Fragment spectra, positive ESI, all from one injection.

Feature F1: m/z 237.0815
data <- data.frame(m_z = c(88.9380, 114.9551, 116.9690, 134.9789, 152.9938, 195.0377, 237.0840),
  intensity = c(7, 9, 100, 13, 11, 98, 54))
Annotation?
Likely calcium adduct ion: CaC8H21O3S+. Retention time: 6.9 min.

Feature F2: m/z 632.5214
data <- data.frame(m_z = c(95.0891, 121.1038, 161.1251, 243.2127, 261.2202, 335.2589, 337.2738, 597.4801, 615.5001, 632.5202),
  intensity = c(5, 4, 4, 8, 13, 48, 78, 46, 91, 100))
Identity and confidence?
Formula candidates: C39H70NO5+ 0.29. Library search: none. Retention time: 6.9 min.

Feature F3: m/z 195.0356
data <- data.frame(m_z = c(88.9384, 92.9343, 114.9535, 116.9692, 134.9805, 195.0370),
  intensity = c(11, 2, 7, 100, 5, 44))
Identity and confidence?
Likely inorganic or metal-containing ion. Retention time: 7.0 min.

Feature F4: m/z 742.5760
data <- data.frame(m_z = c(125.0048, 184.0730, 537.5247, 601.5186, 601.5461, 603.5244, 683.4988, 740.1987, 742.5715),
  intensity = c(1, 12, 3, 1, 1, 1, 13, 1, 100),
  assignment = c(NA, "C5H15NO4P+", "C35H69O3+", "C39H69O4+ (loss of C3H12NO3P)", NA, NA, "C39H72O7P+ (loss of C3H9N)", NA, "C42H81NO7P+ precursor"))
Best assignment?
A weak lead: PC O-34:3, C42H80NO7P, [M+H]+. Retention time: 7.0 min.

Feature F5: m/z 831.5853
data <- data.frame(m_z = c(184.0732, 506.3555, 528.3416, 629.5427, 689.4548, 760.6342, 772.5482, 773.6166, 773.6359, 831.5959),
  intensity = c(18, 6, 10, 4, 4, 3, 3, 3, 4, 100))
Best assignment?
A weak lead: PC O-36:5;O3, C44H80NO10P, [M+NH4]+. Retention time: 7.1 min.

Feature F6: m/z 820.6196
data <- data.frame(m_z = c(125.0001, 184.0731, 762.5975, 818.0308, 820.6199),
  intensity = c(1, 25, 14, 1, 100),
  assignment = c(NA, "C5H15NO4P+", NA, NA, "C48H87NO7P+ precursor"))
What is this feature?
Ion C48H87NO7P+, likely [M+H]+ of C48H86NO7P; structure open. Class: Glycerophospholipids. Retention time: 7.1 min.

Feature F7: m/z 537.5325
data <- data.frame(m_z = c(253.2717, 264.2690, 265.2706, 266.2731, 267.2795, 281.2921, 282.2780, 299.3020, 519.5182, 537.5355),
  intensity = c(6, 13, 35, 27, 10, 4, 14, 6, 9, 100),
  assignment = c(NA, "C18H34N+", NA, NA, "C17H35N2+", NA, "C18H36NO+", NA, NA, "C34H69N2O2+ precursor"))
Annotation?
Tentative composition C34H69N2O2+. Retention time: 7.1 min.
Ranked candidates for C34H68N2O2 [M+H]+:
  N-(1-amino-3-hydroxyoctadec-4-en-2-yl)hexadecanamide, CCCCCCCCCCCCCC=CC(O)C(CN)NC(=O)CCCCCCCCCCCCCCC: 0.20
  not listed: 0.80

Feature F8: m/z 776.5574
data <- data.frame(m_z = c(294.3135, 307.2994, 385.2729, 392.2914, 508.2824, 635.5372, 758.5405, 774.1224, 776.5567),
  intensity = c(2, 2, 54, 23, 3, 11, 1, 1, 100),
  assignment = c(NA, NA, NA, "C20H43NO4P+", "C27H43NO6P+", NA, NA, NA, "C45H79NO7P+ precursor"))
What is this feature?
A weak lead: PE O-40:7, C45H78NO7P, [M+H]+. Retention time: 7.2 min.

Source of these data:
Source: Homo sapiens
Material: plasma
Method: QTOF positive mode
Data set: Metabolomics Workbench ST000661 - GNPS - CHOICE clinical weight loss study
